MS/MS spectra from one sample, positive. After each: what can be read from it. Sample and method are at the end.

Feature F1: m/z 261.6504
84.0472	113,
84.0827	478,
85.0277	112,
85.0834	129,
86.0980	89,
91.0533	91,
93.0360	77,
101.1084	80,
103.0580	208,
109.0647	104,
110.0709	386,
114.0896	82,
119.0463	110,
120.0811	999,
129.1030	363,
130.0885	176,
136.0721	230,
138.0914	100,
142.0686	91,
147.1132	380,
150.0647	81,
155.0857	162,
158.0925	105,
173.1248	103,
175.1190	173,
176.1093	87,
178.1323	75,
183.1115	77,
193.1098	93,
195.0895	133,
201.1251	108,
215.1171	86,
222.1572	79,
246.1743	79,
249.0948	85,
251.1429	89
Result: No confident match or formula. Elutes at 218 s.

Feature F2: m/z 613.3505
84.0820	108 C5H10N+,
86.0971	110 C5H12N+,
110.0729	142,
116.0693	102 C5H10NO2+,
129.1014	173 C6H13N2O+,
130.0872	76 C6H12NO2+,
136.0757	207 C8H10NO+,
143.1185	130 C7H15N2O+,
148.1131	89,
159.0764	91 C6H11N2O3+,
171.1136	304 C8H15N2O2+,
173.0894	89,
174.0557	69 C10H8NO2+,
175.1167	76 C6H15N4O2+,
177.0530	120 C10H9O3+,
181.0936	76 C4H13N4O4+,
183.1174	80 C14H15+,
185.1609	82,
187.1434	77 C9H19N2O2+,
199.1091	71,
201.1209	291,
209.0930	95 C10H13N2O3+,
212.1039	145,
215.1373	999 C10H19N2O3+,
216.0968	82 C8H14N3O4+,
216.1409	159,
226.1572	75 C16H20N+,
227.0969	92 C5H15N4O6+,
228.1311	90 C5H18N5O5+,
229.1186	125,
254.1539	86 C17H20NO+,
258.1414	72,
270.1813	153 C13H24N3O3+,
338.1454	116,
369.1708	77 C11H25N6O8+,
372.2385	105
Result: Best ion formula, uncertain: C28H49N6O9+. The call may need more than this one scan. Elutes at 221 s.

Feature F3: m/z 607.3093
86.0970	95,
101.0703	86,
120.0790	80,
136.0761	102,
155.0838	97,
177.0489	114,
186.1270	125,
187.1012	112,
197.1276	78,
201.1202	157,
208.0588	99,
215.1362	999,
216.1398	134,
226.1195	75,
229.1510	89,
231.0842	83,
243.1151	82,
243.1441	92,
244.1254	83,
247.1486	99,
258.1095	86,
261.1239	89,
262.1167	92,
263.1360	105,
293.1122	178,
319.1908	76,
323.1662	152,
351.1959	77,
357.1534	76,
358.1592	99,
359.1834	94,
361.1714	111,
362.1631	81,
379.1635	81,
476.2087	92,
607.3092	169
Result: By mass alone: 101.0703 C4H9N2O+, 86.0970 C5H12N+. Elutes at 223 s.

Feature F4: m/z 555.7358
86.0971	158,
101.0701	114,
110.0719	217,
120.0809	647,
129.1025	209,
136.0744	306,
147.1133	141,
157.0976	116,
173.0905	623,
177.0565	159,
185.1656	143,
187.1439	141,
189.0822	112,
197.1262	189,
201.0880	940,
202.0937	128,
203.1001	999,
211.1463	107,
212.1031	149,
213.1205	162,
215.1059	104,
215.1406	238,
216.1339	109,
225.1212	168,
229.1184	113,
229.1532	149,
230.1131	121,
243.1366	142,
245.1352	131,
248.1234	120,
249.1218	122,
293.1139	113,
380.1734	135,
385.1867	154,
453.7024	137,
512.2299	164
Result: By mass alone: 120.0809 C8H10N+, 101.0701 C4H9N2O+, 86.0971 C5H12N+. Elutes at 226 s.

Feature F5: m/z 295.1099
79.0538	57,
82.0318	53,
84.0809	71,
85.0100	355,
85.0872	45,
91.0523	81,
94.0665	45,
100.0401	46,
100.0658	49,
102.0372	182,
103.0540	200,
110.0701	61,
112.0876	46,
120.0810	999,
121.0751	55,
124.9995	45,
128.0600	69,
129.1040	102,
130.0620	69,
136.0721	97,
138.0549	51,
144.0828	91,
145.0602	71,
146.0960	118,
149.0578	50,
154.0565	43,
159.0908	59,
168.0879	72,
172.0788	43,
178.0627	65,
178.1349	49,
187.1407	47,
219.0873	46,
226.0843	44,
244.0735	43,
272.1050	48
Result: By mass alone: 146.0960 C10H12N+, 120.0810 C8H10N+, 103.0540 C8H7+, 84.0809 C5H10N+. Formula candidates: C14H19N2O3S+ 0.43. Elutes at 224 s.

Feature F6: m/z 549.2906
86.0983	115,
100.0766	156 C5H10NO+,
101.0737	45,
102.0558	55 C4H8NO2+,
110.0720	70,
116.0704	289 C5H10NO2+,
120.0809	391 C8H10N+,
121.0866	46,
129.1031	60 C6H13N2O+,
136.0719	49 C3H10N3O3+,
137.0793	62,
146.0812	999 C6H12NO3+,
147.0831	91,
147.1151	95 C11H15+,
155.0807	47 C7H11N2O2+,
156.0714	44,
157.1344	38,
167.0825	40,
173.0915	38,
175.1189	39,
185.0931	46 C8H13N2O3+,
197.1268	50 C10H17N2O2+,
200.1048	44,
201.1133	46,
213.1597	63 C11H21N2O2+,
215.1379	104 C10H19N2O3+,
216.1101	38,
223.1086	37,
229.1236	50 C15H17O2+,
233.0772	41 C8H13N2O6+,
241.1489	48 C7H21N4O5+,
245.1240	58 C9H17N4O4+,
259.1654	520 C12H23N2O4+,
260.1643	112 C16H22NO2+,
263.1356	285,
287.1611	214
Result: Best ion formula, uncertain: C27H41N4O8+. Elutes at 226 s.

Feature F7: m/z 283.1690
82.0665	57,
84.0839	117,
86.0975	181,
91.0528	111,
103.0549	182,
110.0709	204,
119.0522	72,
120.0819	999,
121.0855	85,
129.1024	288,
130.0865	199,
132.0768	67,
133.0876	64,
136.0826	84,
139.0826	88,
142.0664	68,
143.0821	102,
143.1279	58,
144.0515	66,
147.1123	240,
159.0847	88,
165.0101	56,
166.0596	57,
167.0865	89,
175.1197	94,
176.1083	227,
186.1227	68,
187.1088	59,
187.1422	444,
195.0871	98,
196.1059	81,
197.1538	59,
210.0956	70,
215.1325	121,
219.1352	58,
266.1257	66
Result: By mass alone: 86.0975 C5H12N+. Elutes at 222 s.

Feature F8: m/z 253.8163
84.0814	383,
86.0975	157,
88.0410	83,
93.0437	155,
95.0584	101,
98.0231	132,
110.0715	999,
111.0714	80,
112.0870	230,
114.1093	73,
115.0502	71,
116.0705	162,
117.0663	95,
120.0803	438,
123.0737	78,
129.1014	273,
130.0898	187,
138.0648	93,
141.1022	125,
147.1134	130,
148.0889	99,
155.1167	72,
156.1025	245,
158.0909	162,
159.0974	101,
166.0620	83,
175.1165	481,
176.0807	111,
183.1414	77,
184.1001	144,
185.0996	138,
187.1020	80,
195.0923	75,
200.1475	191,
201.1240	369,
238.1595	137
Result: Best ion formula, uncertain: C3BrCl2KNO+. Some main peaks are unassigned, so the spectrum may be mixed. Elutes at 229 s.

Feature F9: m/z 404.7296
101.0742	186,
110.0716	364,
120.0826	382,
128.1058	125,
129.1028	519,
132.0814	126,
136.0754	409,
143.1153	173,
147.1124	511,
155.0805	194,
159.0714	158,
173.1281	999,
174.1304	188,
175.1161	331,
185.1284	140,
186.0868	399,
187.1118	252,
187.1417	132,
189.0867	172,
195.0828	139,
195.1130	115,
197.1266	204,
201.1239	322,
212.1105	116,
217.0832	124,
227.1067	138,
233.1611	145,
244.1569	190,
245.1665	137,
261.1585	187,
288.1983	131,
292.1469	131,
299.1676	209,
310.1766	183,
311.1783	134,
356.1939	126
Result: By mass alone: 129.1028 C6H13N2O+. Elutes at 217 s.

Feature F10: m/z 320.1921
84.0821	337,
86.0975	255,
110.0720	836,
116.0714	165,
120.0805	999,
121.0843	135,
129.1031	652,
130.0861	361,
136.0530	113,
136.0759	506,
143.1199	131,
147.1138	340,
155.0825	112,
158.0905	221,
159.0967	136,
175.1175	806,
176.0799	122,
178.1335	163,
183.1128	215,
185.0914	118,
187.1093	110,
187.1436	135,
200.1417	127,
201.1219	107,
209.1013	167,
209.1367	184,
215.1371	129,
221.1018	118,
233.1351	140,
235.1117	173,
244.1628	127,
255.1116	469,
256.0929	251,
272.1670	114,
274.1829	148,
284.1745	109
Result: By mass alone: 129.1031 C6H13N2O+, 120.0805 C8H10N+, 116.0714 C5H10NO2+, 86.0975 C5H12N+. Formula candidates: C12H26N5O5+ 0.34. Elutes at 232 s.

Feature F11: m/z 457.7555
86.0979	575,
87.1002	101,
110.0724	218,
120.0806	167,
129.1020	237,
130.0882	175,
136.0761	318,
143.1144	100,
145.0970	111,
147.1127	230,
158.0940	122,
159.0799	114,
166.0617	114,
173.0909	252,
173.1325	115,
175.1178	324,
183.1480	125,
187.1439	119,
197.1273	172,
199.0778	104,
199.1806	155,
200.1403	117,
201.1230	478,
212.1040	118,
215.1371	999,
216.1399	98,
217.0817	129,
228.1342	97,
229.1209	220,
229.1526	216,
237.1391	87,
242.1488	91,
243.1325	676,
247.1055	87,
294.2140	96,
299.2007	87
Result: By mass alone: 173.1325 C13H17+, 120.0806 C8H10N+. Elutes at 219 s.

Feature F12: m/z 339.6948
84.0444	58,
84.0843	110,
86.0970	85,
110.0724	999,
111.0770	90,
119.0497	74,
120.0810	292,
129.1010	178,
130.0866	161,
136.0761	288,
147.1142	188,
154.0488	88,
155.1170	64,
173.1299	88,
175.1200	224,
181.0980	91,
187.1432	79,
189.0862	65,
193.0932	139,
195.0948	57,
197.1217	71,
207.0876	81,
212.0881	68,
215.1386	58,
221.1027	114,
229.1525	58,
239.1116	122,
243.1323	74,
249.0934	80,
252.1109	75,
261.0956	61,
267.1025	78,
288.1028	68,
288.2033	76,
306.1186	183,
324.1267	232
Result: By mass alone: 120.0810 C8H10N+, 86.0970 C5H12N+, 84.0444 C4H6NO+. Elutes at 228 s.

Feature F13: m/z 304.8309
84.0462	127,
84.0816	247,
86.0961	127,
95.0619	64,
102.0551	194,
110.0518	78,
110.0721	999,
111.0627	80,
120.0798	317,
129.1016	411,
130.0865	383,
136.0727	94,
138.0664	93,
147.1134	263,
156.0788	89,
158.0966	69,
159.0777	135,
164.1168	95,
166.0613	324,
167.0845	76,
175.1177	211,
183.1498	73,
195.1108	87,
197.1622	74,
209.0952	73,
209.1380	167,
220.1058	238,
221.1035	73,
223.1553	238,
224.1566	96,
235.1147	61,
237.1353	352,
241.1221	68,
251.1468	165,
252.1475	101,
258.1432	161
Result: By mass alone: 102.0551 C4H8NO2+, 86.0961 C5H12N+, 84.0816 C5H10N+. Elutes at 230 s.

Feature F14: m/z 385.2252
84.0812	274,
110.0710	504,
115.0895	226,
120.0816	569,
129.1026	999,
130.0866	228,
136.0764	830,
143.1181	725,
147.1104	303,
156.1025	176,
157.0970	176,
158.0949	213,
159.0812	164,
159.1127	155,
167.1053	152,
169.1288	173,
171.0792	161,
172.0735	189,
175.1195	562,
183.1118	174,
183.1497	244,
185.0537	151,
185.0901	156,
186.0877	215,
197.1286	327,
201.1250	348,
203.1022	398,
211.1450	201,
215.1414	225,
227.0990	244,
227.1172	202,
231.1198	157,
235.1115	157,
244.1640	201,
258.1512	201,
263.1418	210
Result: By mass alone: 156.1025 C8H14NO2+, 84.0812 C5H10N+. Elutes at 217 s.

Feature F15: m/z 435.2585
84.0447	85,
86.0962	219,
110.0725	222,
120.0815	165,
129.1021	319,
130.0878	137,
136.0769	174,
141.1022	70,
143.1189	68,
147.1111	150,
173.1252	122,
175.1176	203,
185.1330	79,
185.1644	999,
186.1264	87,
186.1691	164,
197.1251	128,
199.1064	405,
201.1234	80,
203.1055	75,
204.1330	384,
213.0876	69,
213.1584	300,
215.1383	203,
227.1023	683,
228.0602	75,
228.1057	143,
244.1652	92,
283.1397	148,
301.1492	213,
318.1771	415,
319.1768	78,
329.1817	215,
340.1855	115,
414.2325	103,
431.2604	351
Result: By mass alone: 147.1111 C6H15N2O2+, 143.1189 C7H15N2O+, 86.0962 C5H12N+, 84.0447 C4H6NO+. Elutes at 230 s.

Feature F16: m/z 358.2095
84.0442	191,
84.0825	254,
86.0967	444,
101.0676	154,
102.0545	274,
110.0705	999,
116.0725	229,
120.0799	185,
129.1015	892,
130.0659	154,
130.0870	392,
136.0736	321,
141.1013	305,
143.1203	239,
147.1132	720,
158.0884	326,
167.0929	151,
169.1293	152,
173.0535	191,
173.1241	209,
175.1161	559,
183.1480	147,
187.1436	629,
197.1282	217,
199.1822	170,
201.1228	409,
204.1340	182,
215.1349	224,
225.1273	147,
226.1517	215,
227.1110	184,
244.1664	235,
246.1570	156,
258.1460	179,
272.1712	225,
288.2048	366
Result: By mass alone: 173.0535 C6H9N2O4+, 130.0870 C6H12NO2+, 102.0545 C4H8NO2+, 86.0967 C5H12N+, 84.0442 C4H6NO+. Elutes at 228 s.

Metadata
Organism or sample type: Mus musculus
Acquired on: maXis
Study design: Antibiotic-treated mice were gavaged with individual bile acids (glycocholic, taurocholic, tyrosocholic, or a phenylalanocholic/leucocholic/tyrosocholic mix) or vehicle. Tissues and blood from many body sites were profiled by LC-MS to map bile acid distribution.
This injection: health: healthy; material: ileum; treatment: gavage of phenylalanocholic, leucocholic and tyrosocholic acid mix; method: C18 reverse phase, ESI positive, maXis Impact HD; background: antibiotic treated (ampicillin, vancomycin, neomycin, metronidazole); extract: methanol-water (7:3)
Project: Antibiotic Mice All Tissue
Keywords: Antibiotics, Bile Acids, Mice tissue
